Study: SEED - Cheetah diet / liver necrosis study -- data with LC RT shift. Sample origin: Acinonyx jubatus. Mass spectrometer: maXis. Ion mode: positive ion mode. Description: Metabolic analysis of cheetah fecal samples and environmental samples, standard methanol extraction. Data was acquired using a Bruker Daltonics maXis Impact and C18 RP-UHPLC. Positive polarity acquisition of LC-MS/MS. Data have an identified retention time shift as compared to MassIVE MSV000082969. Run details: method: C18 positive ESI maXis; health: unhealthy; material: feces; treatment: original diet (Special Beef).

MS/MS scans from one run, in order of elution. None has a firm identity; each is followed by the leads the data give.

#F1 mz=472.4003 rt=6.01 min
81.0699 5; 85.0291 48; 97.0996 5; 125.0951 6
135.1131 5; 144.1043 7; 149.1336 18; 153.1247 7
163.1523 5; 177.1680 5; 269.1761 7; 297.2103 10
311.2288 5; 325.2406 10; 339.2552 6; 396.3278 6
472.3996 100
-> Assigned ions: 149.1336 C11H17+, 85.0291 C4H5O2+. Ion formula probably C27H54NO5+.

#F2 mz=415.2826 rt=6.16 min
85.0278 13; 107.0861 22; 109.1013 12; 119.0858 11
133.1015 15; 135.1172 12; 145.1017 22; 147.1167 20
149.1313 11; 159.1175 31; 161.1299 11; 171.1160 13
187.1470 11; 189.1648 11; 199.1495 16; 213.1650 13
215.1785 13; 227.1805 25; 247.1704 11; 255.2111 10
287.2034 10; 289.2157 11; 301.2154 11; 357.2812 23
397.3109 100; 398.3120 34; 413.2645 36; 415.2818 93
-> Composition C24H40NaO4+; not identified further. Class: Steroids and steroid derivatives. Estimated probability 1.00.

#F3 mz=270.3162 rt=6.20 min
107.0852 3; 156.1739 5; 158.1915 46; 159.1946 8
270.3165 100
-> [M]+ of C18H40N, probably Dimethyldioctylammonium, CCCCCCCC[N+](C)(C)CCCCCCCC. Class: Organonitrogen compounds. Estimated probability 0.83.
Candidates for C18H40N [M]+, with the chance of each: Dimethyldioctylammonium, CCCCCCCC[N+](C)(C)CCCCCCCC: 0.83; other: 0.17

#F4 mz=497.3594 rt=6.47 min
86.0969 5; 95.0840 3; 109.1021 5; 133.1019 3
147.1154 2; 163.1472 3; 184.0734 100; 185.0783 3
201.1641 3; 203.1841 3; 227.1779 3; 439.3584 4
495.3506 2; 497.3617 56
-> Fragments with one fitting formula: 86.0969 C5H12N+. Ranked ion formulas (unconfirmed): C30H50NaO4+ (score 0.14, explains 75%). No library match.

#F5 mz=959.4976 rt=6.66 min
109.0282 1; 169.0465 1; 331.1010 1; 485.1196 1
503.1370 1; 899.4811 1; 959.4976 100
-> Precursor loses C2H4O2 to 899.4811. C49H76NaO17+; most likely C49H76O17 as [M+Na]+. No structure assigned. Class: Prenol lipids. This ion alone may not settle the call. Estimated probability 0.82.

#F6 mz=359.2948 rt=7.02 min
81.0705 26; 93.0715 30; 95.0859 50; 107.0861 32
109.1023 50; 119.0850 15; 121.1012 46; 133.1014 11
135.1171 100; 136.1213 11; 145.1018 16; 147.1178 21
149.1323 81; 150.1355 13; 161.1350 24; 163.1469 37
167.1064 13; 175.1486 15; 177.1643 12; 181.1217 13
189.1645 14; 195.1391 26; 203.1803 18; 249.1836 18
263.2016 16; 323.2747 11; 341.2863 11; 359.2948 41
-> Precursor loses 2 H2O to 323.2747. Fragment formulas: 149.1323 C11H17+, 135.1171 C10H15+, 121.1012 C9H13+, 109.1023 C8H13+, 107.0861 C8H11+, 95.0859 C7H11+. Tentatively Lithocholic acid, CC(CCC(=O)O)C1CCC2C3CCC4CC(O)CCC4(C)C3CCC12C (C24H40O3, [M+H-H2O]+). Class: Steroids and steroid derivatives. Estimated probability 0.60.
Candidates for C24H40O3 [M+H-H2O]+, with the chance of each: Lithocholic acid, CC(CCC(=O)O)C1CCC2C3CCC4CC(O)CCC4(C)C3CCC12C: 0.60; CC(CCC(=O)O)C1CCC2C3CCC4CCCC(O)C4(C)C3CCC12C: 0.04; 7alpha-Hydroxy-5beta-cholan-24-oic Acid, CC(CCC(=O)O)C1CCC2C3C(O)CC4CCCCC4(C)C3CCC12C: 0.03; other: 0.33

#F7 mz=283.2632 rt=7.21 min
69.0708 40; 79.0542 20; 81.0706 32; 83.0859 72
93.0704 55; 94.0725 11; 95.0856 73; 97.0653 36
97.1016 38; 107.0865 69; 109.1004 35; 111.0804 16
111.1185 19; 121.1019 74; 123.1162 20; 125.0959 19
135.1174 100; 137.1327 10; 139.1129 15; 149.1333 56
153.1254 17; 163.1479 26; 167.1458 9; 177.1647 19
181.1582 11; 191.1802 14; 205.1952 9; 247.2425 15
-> Precursor loses 2 H2O to 247.2425. C18H35O2+; most likely C18H34O2 as [M+H]+. No structure assigned. Class: Fatty Acyls. Estimated probability 0.86.

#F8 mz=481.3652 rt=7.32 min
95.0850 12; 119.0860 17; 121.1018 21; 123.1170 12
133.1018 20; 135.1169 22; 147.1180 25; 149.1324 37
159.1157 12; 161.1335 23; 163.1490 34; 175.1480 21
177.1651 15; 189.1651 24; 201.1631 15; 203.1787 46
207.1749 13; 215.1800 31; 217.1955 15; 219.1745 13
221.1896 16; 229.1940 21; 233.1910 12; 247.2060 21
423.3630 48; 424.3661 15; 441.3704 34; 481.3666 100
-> C30H50NaO3+; most likely C30H50O3 as [M+Na]+. No structure assigned. Estimated probability 0.87.

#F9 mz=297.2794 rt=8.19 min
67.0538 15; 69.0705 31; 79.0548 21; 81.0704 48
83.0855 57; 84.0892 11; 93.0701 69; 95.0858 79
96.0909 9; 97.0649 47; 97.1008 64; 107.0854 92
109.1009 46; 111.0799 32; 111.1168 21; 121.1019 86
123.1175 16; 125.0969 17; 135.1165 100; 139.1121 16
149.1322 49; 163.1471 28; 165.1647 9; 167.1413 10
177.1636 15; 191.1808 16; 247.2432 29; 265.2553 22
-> C19H37O2+; most likely C19H36O2 as [M+H]+. No structure assigned. Class: Fatty Acyls. Estimated probability 0.83.

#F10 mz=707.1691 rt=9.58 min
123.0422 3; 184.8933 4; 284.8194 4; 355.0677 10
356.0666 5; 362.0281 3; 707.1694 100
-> Reads as siloxane background ion. This scan alone may not settle the call. Estimated probability 0.93.

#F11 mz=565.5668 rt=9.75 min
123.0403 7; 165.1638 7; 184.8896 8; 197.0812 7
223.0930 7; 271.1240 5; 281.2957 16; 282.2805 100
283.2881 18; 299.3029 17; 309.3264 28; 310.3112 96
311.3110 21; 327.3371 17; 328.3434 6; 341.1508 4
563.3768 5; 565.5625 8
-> Fragment formulas: 327.3371 C20H43N2O+, 310.3112 C20H40NO+, 309.3264 C20H41N2+, 282.2805 C18H36NO+. [M+H]+ of C36H72N2O2; probably N-[2-(hexadecanoylamino)ethyl]octadecanamide, CCCCCCCCCCCCCCCCCC(=O)NCCNC(=O)CCCCCCCCCCCCCCC or a near isomer. Class: Fatty Acyls. Estimated probability 0.73.
Candidates for C36H72N2O2 [M+H]+, with the chance of each: N-[2-(hexadecanoylamino)ethyl]octadecanamide, CCCCCCCCCCCCCCCCCC(=O)NCCNC(=O)CCCCCCCCCCCCCCC: 0.73; other: 0.27

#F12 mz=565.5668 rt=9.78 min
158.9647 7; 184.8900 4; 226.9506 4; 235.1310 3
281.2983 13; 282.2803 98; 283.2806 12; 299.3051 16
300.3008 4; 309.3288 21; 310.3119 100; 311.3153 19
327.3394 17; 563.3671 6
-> [M+H]+ of C36H72N2O2; probably N-[2-(hexadecanoylamino)ethyl]octadecanamide, CCCCCCCCCCCCCCCCCC(=O)NCCNC(=O)CCCCCCCCCCCCCCC or a near isomer. Class: Fatty Acyls. Estimated probability 0.73.
Candidates for C36H72N2O2 [M+H]+, with the chance of each: N-[2-(hexadecanoylamino)ethyl]octadecanamide, CCCCCCCCCCCCCCCCCC(=O)NCCNC(=O)CCCCCCCCCCCCCCC: 0.73; other: 0.27

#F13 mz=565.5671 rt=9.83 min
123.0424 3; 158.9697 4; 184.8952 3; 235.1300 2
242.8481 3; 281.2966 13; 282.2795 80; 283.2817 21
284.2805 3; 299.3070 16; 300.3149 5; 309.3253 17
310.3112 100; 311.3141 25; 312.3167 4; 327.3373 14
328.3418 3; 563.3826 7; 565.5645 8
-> Ion formula probably C36H73N2O2+. The call may need more than this one scan. Estimated probability 0.82.
Candidates for C36H72N2O2 [M+H]+, with the chance of each: N-[2-(hexadecanoylamino)ethyl]octadecanamide, CCCCCCCCCCCCCCCCCC(=O)NCCNC(=O)CCCCCCCCCCCCCCC: 0.11; CCCCCCCCCCCCCCCC(=O)NCCN(CC)C(=O)CCCCCCCCCCCCCCC (in silico): 0.05; other: 0.84

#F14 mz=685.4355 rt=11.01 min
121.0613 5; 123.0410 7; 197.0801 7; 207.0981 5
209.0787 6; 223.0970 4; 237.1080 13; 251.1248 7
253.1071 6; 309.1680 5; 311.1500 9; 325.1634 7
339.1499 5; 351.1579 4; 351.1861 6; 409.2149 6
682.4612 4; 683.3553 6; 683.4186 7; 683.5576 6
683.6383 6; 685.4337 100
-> Ion formula probably C42H63NaO4P+. This ion alone may not settle the call.

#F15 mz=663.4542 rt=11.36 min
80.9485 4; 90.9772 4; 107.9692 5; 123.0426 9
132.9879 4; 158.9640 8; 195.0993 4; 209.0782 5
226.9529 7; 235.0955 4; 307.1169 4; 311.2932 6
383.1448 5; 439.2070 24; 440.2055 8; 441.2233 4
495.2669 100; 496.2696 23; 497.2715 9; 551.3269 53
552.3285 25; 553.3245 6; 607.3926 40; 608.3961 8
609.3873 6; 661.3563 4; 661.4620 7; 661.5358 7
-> Precursor loses C4H8 to 607.3926. [M+H]+ of C42H63O4P; a weak lead is Tris(2,4-di-tert-butylphenyl)phosphate, CC(C)(C)c1ccc(OP(=O)(Oc2ccc(C(C)(C)C)cc2C(C)(C)C)Oc2ccc(C(C)(C)C)cc2C(C)(C)C)c(C(C)(C)C)c1 or something close to it. This ion alone may not settle the call. Estimated probability 0.50.
